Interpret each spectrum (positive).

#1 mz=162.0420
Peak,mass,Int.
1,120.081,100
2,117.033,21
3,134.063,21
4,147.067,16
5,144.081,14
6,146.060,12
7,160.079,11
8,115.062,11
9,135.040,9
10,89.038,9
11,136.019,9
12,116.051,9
Formula: undetermined. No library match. tR 3.2 min.

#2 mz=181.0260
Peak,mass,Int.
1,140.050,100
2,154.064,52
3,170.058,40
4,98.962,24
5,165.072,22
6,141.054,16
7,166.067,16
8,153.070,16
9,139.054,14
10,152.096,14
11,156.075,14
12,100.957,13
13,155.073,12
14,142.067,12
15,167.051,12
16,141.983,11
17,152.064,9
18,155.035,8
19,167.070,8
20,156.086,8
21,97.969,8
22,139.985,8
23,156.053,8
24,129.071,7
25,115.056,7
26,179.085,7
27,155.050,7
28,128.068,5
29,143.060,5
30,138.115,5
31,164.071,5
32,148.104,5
Formula: undetermined. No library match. tR 3.2 min.

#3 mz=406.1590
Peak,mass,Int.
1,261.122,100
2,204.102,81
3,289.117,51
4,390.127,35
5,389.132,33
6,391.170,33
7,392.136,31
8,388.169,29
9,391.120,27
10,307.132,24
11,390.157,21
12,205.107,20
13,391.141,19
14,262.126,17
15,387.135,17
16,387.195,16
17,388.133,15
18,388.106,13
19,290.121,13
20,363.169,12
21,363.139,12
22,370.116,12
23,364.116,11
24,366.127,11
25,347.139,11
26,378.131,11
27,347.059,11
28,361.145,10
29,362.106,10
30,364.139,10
Neutral losses: NH3 to 389.132. Ranked ion formulas (unconfirmed): C17H25N3NaO7+ (score 0.28, explains 48%); C12H29N3O10P+ (score 0.25, explains 44%). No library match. tR 3.0 min.

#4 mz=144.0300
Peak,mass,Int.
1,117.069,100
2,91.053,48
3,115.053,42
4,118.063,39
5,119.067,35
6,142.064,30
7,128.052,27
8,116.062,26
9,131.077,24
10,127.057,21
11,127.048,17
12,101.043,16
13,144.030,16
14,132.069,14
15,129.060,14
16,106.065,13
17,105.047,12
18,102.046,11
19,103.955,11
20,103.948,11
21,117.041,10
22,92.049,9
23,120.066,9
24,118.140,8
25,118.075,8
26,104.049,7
Formula: undetermined. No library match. tR 3.1 min.

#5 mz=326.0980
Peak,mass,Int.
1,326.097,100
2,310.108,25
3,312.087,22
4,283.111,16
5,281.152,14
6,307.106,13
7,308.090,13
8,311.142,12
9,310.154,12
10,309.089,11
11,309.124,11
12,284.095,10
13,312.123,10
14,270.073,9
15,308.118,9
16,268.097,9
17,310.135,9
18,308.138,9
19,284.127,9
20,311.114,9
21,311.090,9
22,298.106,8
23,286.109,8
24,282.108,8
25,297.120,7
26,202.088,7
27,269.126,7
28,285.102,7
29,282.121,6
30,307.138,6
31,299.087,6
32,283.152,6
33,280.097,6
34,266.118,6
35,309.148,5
Neutral losses: HCN to 299.087, CO2 to 282.108. Formula: undetermined. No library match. tR 3.1 min.

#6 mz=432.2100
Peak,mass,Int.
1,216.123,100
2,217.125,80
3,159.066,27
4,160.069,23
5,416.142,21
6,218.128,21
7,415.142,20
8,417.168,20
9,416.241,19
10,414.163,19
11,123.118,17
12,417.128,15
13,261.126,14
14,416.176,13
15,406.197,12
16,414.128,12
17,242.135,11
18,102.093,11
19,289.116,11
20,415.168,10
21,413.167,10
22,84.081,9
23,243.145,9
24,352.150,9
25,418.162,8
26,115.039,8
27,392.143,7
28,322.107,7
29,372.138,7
Fragments with one fitting formula: 123.118 C9H15+, 115.039 C5H7O3+, 84.081 C5H10N+. Formula: undetermined. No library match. tR 2.9 min.

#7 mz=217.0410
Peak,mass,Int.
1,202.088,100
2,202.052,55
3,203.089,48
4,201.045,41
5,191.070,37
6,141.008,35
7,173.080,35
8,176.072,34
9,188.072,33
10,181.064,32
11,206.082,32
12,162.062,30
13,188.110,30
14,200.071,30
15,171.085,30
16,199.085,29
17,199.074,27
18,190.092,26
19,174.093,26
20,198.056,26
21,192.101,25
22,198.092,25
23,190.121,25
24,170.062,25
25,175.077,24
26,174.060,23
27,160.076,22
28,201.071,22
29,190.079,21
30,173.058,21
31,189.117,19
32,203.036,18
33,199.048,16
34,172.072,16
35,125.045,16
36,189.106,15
Neutral losses: HCl to 181.064. Formula: undetermined. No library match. tR 3.0 min.

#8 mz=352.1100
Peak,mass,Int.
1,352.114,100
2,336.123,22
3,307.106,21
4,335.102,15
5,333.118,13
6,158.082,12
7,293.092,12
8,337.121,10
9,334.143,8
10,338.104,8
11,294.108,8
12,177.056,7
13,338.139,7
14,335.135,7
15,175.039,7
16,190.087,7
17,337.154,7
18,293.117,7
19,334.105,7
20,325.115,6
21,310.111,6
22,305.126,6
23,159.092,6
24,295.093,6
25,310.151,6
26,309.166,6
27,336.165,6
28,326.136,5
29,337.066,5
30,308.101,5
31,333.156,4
Fragments with one fitting formula: 159.092 C10H11N2+. Possible markers: 159.092 (tryptophan immonium). Formula: undetermined. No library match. tR 3.2 min.

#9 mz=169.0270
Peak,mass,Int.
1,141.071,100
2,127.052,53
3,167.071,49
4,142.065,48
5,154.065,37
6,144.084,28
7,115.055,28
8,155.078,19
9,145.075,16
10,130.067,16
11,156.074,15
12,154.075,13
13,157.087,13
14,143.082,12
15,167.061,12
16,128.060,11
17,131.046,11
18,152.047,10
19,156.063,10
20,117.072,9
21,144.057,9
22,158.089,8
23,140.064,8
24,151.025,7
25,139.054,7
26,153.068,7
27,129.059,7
Formula: undetermined. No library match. tR 3.0 min.

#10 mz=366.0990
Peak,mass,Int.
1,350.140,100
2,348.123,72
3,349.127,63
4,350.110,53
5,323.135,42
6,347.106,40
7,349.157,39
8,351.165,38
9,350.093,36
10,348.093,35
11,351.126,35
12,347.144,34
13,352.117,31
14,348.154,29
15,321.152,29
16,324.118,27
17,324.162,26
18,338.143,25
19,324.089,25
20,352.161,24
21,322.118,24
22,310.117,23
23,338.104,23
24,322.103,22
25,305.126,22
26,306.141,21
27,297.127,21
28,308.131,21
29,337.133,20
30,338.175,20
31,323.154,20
Neutral losses: CO to 338.104, C2H2O to 324.089. Formula: undetermined. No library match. tR 3.2 min.

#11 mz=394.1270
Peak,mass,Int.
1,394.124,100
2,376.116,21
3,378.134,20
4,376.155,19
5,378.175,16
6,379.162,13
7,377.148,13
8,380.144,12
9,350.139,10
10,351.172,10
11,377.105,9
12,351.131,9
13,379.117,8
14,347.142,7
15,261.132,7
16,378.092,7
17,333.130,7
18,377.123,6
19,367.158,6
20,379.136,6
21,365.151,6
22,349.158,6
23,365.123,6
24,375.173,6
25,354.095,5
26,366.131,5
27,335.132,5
Ion formula probably C20H21NNaO6+. tR 3.2 min.

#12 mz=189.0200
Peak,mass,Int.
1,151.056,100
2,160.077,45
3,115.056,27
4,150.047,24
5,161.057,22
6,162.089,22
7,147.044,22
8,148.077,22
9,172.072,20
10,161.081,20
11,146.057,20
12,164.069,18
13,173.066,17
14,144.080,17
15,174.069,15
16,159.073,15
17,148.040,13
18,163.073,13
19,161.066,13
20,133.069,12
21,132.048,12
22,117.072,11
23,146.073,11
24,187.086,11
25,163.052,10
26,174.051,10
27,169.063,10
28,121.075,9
Formula: undetermined. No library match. tR 3.2 min.

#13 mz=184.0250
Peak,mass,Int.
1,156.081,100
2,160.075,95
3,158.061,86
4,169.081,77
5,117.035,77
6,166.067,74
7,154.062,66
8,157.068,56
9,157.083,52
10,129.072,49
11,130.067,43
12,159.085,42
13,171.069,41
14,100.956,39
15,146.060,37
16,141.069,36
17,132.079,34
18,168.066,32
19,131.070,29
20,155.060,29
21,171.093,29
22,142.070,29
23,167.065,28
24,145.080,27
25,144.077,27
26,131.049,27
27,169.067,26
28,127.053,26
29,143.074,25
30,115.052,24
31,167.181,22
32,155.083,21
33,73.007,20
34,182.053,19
Formula: undetermined. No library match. tR 3.0 min.

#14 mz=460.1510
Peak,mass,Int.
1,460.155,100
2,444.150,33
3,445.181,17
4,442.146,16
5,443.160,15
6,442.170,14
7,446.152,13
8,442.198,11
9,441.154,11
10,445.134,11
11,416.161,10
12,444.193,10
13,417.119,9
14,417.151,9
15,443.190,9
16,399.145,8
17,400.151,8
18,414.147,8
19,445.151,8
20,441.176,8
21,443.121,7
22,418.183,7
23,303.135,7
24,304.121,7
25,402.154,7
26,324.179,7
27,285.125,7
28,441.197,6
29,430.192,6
Neutral losses: CO2 to 416.161, CH2O2 to 414.147. Formula: undetermined. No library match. tR 3.1 min.

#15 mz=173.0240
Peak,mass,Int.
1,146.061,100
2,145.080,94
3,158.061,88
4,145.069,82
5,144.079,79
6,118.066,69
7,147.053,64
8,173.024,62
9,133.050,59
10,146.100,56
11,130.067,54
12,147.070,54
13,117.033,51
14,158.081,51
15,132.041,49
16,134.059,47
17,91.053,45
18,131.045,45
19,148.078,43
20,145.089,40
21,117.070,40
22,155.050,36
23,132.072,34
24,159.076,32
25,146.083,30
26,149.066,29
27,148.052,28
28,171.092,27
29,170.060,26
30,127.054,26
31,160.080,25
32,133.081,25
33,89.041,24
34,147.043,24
Formula: undetermined. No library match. tR 3.0 min.

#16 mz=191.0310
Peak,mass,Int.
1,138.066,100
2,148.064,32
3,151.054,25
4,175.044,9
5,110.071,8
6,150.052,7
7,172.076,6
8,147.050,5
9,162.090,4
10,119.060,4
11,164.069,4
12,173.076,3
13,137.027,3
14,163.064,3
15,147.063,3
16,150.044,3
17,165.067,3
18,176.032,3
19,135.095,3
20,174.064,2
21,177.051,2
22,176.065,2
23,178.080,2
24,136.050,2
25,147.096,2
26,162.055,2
Formula: undetermined. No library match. tR 3.0 min.

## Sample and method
Organism: Lecanicillium psalliotae
Instrument: Xevo TQ MS
Medium: coffee
Strain: H35
Project: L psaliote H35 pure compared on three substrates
